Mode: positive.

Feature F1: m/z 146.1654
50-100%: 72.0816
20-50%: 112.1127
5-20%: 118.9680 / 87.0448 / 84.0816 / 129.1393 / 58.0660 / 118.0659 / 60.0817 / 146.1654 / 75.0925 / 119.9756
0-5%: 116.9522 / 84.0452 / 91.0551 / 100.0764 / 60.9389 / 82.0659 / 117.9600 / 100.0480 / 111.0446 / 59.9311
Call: Likely spermidine, NCCCCNCCCN (C7H19N3, [M+H]+). Likely class: Organonitrogen compounds. (p = 0.87). Retention time: 15 s.
Ranked candidates for C7H19N3 [M+H]+: spermidine, NCCCCNCCCN: 0.87 | not listed: 0.13
Fragment ions: 58.0660: C3H8N+ | 60.0817: C3H10N+ | 72.0816: C4H10N+ | 75.0925: C3H11N2+ | 129.1393: C7H17N2+ | 146.1654: C7H20N3+ (precursor)

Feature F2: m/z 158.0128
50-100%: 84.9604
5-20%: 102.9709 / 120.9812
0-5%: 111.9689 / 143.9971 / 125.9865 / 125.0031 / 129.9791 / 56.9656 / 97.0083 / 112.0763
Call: Reads as inorganic or metal-containing ion. (p = 0.80). Retention time: 20 s.

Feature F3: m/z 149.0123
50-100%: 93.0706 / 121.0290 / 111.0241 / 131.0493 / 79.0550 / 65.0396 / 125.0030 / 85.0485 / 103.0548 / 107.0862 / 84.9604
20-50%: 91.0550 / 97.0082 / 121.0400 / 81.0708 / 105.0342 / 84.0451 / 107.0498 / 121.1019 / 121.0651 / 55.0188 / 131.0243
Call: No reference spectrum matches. No confident formula. Low-mass fragments fit 84.0451 C4H6NO+, 55.0188 C3H3O+. Possible markers: 84.0451 (glutamate or glutamine fragment). Retention time: 24 s.

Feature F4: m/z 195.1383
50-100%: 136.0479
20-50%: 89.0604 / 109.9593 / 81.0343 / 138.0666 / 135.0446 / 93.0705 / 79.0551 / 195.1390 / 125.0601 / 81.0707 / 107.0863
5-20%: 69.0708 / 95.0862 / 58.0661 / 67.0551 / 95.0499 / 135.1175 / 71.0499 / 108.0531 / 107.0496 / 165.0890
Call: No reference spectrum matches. No confident formula. Mass differences fit C2H4O2 to 135.1175. Low-mass fragments fit 138.0666 C6H8N3O+, 135.1175 C10H15+, 125.0601 C7H9O2+, 107.0863 C8H11+, 107.0496 C7H7O+, 95.0862 C7H11+, 95.0499 C6H7O+, 93.0705 C7H9+, 89.0604 C4H9O2+, 81.0707 C6H9+, 81.0343 C5H5O+, 79.0551 C6H7+, 71.0499 C4H7O+, 69.0708 C5H9+, 67.0551 C5H7+, 58.0661 C3H8N+. Possible markers: 89.0604 (polyethylene glycol unit). Retention time: 128 s.

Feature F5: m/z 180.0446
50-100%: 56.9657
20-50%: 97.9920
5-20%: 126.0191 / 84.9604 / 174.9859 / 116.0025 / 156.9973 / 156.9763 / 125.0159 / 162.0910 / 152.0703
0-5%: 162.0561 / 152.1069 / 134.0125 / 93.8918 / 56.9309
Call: Probably not a sample metabolite as such: calcium adduct ion, CaC6H10N3O+. (p = 0.59). Retention time: 134 s.

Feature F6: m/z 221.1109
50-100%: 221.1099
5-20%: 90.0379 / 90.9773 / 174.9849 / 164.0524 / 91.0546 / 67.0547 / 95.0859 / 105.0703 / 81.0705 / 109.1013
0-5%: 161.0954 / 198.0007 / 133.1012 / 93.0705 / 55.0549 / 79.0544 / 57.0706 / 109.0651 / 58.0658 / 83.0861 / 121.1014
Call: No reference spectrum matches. No confident formula. Low-mass fragments fit 121.1014 C9H13+, 109.1013 C8H13+, 105.0703 C8H9+, 95.0859 C7H11+, 93.0705 C7H9+, 91.0546 C7H7+, 83.0861 C6H11+, 81.0705 C6H9+, 79.0544 C6H7+, 67.0547 C5H7+, 58.0658 C3H8N+, 57.0706 C4H9+, 55.0549 C4H7+. Possible markers: 91.0546 (benzyl or tropylium). Retention time: 134 s.

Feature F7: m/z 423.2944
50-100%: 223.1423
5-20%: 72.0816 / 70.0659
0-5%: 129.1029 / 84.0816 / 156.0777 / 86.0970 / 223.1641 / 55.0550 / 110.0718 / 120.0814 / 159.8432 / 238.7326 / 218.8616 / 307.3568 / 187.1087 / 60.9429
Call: Best ion formula, uncertain: C20H40N4NaO4+. (p = 0.57). Retention time: 138 s.
Fragment ions: 55.0550: C4H7+ | 70.0659: C4H8N+ | 72.0816: C4H10N+ | 84.0816: C5H10N+ | 86.0970: C5H12N+ | 129.1029: C6H13N2O+ | 156.0777: C6H10N3O2+

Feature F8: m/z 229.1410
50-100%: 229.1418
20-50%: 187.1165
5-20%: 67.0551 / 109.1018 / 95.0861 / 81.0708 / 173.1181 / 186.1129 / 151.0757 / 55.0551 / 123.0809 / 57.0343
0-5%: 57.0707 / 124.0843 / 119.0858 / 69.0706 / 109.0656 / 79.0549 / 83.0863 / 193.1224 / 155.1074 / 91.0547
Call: Ion formula C10H22NaO4+; adduct and structure open. Likely class: Organooxygen compounds. Another ion of the same compound would help confirm this. (p = 0.96). Retention time: 145 s.
Fragment ions: 55.0551: C4H7+ | 57.0343: C3H5O+ | 57.0707: C4H9+ | 67.0551: C5H7+ | 69.0706: C5H9+ | 79.0549: C6H7+ | 81.0708: C6H9+ | 83.0863: C6H11+ | 91.0547: C7H7+ | 95.0861: C7H11+ | 109.0656: C7H9O+ | 109.1018: C8H13+ | 119.0858: C9H11+ | 123.0809: C8H11O+ | 155.1074: C9H15O2+ | 173.1181: C9H17O3+ | 229.1418: C10H22NaO4+ (precursor)

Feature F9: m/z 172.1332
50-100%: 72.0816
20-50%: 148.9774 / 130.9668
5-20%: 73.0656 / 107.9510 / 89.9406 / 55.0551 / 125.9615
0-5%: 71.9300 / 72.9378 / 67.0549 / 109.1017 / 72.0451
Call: Best ion formula, uncertain: C9H18NO2+. (p = 0.87). Retention time: 145 s.
Fragment ions: 55.0551: C4H7+ | 72.0816: C4H10N+ | 73.0656: C4H9O+

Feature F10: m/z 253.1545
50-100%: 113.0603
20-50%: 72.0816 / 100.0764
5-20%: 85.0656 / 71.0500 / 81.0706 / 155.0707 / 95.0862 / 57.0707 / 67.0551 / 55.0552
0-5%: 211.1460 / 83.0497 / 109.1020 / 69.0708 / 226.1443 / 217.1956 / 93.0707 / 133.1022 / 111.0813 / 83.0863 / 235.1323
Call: Best ion formula, uncertain: C13H21N2O3+. (p = 0.69). Retention time: 146 s.
Fragment ions: 55.0552: C4H7+ | 57.0707: C4H9+ | 67.0551: C5H7+ | 71.0500: C4H7O+ | 72.0816: C4H10N+ | 81.0706: C6H9+ | 83.0497: C5H7O+ | 85.0656: C5H9O+ | 95.0862: C7H11+ | 100.0764: C5H10NO+ | 109.1020: C8H13+ | 113.0603: C6H9O2+ | 155.0707: C8H11O3+ | 211.1460: C11H19N2O2+

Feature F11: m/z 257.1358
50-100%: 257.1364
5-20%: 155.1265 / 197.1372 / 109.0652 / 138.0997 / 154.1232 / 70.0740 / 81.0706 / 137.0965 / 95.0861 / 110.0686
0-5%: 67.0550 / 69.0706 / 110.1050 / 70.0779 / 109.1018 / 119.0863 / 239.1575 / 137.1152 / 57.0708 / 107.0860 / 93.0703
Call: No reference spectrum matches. No confident formula. Low-mass fragments fit 119.0863 C9H11+, 107.0860 C8H11+, 95.0861 C7H11+, 93.0703 C7H9+, 81.0706 C6H9+, 69.0706 C5H9+, 67.0550 C5H7+. Retention time: 148 s.

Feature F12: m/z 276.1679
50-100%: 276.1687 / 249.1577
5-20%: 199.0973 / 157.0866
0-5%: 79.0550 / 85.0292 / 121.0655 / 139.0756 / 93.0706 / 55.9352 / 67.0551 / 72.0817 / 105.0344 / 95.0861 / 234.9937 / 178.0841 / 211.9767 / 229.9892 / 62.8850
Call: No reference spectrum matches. No confident formula. Mass differences fit HCN to 249.1577. Low-mass fragments fit 121.0655 C8H9O+, 93.0706 C7H9+, 85.0292 C4H5O2+, 79.0550 C6H7+. Retention time: 148 s.

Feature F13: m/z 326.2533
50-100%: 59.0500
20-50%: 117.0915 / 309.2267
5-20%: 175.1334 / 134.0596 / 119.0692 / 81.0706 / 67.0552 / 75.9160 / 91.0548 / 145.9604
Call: Tentatively PPG (5), CC(O)COC(C)COC(C)COC(C)COC(C)CO (C15H32O6, [M+NH4]+). Likely class: Organooxygen compounds. (p = 0.69). Retention time: 149 s.
Ranked candidates for C15H32O6 [M+NH4]+: PPG (5), CC(O)COC(C)COC(C)COC(C)COC(C)CO: 0.69 | OCCCOCCCOCCCOCCCOCCCO: 0.09 | CC(O)COCC(C)OC(C)COCC(C)OC(C)CO: 0.03 | not listed: 0.19
Fragment ions: 59.0500: C3H7O+ | 67.0552: C5H7+ | 81.0706: C6H9+ | 91.0548: C7H7+ | 117.0915: C6H13O2+ | 175.1334: C9H19O3+

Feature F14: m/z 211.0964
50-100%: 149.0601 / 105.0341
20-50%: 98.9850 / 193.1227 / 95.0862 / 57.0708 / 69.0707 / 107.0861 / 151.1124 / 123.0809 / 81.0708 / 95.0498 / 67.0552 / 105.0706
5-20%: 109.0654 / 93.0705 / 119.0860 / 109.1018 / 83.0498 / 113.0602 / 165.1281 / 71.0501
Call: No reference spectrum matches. No confident formula. Low-mass fragments fit 151.1124 C10H15O+, 123.0809 C8H11O+, 119.0860 C9H11+, 113.0602 C6H9O2+, 109.1018 C8H13+, 109.0654 C7H9O+, 107.0861 C8H11+, 105.0706 C8H9+, 95.0862 C7H11+, 95.0498 C6H7O+, 93.0705 C7H9+, 83.0498 C5H7O+, 81.0708 C6H9+, 71.0501 C4H7O+, 69.0707 C5H9+, 67.0552 C5H7+, 57.0708 C4H9+. Retention time: 151 s.

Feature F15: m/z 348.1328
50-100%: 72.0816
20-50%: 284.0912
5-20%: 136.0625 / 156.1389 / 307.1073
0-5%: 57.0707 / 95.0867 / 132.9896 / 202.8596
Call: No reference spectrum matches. No confident formula. Low-mass fragments fit 156.1389 C9H18NO+, 136.0625 C5H6N5+, 72.0816 C4H10N+. Retention time: 154 s.

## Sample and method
Species: Mus musculus
Instrument: Q Exactive Plus
Preparation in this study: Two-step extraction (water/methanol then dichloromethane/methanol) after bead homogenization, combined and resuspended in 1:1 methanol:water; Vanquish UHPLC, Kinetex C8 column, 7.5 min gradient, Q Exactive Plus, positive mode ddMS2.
Sample metadata: treatment: uninfected control; health: healthy; method: C8 reverse phase, positive polarity, ddMS2, Q Exactive Plus; latitude and longitude as deposited: 35.19 N, 97.44 W; extract: methanol-water then dichloromethane-methanol; material: plasma
Title: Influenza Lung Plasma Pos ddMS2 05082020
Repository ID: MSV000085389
